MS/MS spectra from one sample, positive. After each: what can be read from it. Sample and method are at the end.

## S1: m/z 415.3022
"81.070","156" (C6H9+)
"89.060","200"
"93.070","144" (C7H9+)
"95.085","161" (C7H11+)
"107.085","115" (C8H11+)
"109.101","211" (C8H13+)
"119.085","139" (C9H11+)
"121.065","253" (C8H9O+)
"122.068","126"
"133.086","115"
"165.091","176" (C10H13O2+)
"271.153","245"
"272.157","330"
"415.300","1000" (C21H44NaO6+ (precursor))
Assignment: Composition C21H44NaO6+; not identified further. This ion alone may not settle the call. Eluted at 10.6 min.

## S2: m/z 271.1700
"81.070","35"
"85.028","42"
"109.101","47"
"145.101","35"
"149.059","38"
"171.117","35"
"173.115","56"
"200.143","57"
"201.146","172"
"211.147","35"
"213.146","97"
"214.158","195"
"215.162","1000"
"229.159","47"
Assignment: Composition C18H23O2+; not identified further. May be an in-source fragment. Much of the strong signal is not assigned to this ion. Eluted at 10.7 min.

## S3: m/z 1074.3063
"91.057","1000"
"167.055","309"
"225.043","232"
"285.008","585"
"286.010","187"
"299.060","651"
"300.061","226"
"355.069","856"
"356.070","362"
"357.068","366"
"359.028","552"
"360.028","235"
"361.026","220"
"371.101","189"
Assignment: Likely siloxane background ion. Eluted at 10.8 min.

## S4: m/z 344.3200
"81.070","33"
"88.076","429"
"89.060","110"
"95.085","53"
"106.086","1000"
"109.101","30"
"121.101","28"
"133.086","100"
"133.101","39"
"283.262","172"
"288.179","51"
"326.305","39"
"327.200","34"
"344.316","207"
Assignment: By mass alone: 133.086 C6H13O3+, 106.086 C4H12NO2+, 95.085 C7H11+, 89.060 C4H9O2+, 88.076 C4H10NO+. Eluted at 10.9 min.

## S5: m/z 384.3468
"81.070","401" (C6H9+)
"83.085","186" (C6H11+)
"85.101","203" (C6H13+)
"89.060","182"
"95.085","571" (C7H11+)
"109.101","286" (C8H13+)
"111.117","182" (C8H15+)
"121.065","439" (C8H9O+)
"123.117","181" (C9H15+)
"165.091","396" (C10H13O2+)
"227.127","586"
"228.195","399" (C13H26NO2+)
"335.294","1000" (C22H39O2+)
"352.321","647" (C22H42NO2+)
Assignment: C23H46NO3+; most likely C23H45NO3 as [M+H]+. No structure assigned. Eluted at 10.9 min.

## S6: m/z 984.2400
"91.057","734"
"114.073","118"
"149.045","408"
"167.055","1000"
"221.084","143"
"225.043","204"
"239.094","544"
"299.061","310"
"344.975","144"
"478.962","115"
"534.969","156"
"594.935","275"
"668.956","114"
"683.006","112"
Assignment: Likely siloxane background ion. Eluted at 11.3 min.

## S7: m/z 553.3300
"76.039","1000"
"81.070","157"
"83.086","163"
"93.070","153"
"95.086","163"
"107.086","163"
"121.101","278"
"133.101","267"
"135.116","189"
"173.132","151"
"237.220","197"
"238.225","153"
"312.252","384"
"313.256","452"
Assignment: By mass alone: 173.132 C13H17+, 135.116 C10H15+, 133.101 C10H13+, 121.101 C9H13+, 107.086 C8H11+, 95.086 C7H11+, 93.070 C7H9+, 83.086 C6H11+, 81.070 C6H9+, 76.039 C2H6NO2+. Candidate ion formulas, none certain: C29H49N2O6S+ (92% of fragment height). Eluted at 11.6 min.

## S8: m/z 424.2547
"78.967","89" (CH3S2+)
"81.070","73" (C6H9+)
"89.060","100"
"95.085","118" (C7H11+)
"97.101","68" (C7H13+)
"109.101","121" (C8H13+)
"119.085","69" (C9H11+)
"133.101","66" (C10H13+)
"136.972","903" (C3H5O2S2+)
"164.968","65" (C4H5O3S2+)
"182.977","1000" (C4H7O4S2+)
"184.121","64"
"187.034","64"
"406.319","88"
Assignment: Ion formula probably C20H42NO4S2+. Eluted at 11.6 min.

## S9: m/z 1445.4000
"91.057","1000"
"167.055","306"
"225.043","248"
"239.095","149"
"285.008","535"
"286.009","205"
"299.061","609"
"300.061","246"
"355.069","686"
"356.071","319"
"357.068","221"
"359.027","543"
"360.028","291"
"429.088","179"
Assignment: Likely siloxane background ion. Eluted at 11.9 min.

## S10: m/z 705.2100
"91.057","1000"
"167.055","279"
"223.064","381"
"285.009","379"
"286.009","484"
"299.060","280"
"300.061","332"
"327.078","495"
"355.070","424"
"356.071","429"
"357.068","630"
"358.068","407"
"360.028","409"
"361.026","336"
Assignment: Unknown. Eluted at 12.0 min.

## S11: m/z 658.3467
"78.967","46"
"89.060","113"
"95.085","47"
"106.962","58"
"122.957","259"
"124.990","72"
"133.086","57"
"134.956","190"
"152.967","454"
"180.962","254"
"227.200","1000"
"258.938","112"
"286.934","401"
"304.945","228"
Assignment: By mass alone: 133.086 C6H13O3+, 89.060 C4H9O2+. Eluted at 12.2 min.

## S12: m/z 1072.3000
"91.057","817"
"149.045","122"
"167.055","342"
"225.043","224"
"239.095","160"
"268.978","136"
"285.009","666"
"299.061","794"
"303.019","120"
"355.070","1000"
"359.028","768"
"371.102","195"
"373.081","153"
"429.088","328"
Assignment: Likely siloxane background ion. Eluted at 12.4 min.

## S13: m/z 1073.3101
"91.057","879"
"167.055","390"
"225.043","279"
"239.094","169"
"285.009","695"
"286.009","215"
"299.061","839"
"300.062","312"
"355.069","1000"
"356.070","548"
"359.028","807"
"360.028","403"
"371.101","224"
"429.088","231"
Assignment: Likely siloxane background ion. Eluted at 12.4 min.

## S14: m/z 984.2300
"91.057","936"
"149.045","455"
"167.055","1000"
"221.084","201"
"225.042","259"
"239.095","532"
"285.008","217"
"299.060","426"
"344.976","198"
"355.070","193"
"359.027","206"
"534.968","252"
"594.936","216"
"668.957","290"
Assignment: Likely siloxane background ion. Eluted at 12.5 min.

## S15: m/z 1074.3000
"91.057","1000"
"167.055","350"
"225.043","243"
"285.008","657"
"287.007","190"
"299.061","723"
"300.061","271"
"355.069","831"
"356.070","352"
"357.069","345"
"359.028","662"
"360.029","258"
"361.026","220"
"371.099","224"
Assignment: Likely siloxane background ion. Eluted at 12.5 min.

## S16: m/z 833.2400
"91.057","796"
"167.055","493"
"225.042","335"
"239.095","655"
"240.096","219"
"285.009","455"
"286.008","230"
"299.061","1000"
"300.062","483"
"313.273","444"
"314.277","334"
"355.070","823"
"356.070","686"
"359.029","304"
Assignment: No confident match or formula. Eluted at 12.8 min.

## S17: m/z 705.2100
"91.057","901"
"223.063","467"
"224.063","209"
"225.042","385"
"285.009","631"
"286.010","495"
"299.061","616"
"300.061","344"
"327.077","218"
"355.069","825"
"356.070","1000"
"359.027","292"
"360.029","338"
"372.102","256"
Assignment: Likely siloxane background ion. Eluted at 12.8 min.

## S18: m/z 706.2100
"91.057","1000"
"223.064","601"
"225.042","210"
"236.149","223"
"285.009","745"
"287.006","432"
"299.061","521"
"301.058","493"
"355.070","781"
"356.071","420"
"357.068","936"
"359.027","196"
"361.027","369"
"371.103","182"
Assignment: No confident match or formula. Eluted at 12.8 min.

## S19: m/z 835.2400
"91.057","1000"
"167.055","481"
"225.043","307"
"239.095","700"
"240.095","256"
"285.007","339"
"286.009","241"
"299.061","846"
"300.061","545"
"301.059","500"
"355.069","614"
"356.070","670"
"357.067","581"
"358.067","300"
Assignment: Not annotated. Eluted at 12.9 min.

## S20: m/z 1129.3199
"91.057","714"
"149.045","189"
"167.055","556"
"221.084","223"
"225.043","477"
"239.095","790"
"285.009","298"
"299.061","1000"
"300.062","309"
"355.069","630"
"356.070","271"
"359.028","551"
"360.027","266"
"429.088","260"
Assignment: Likely siloxane background ion. Eluted at 12.9 min.

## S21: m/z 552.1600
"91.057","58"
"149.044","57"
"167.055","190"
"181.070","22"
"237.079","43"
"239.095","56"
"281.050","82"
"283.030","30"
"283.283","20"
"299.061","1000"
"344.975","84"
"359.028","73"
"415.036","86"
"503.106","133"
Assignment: Likely siloxane background ion. Eluted at 13.0 min.
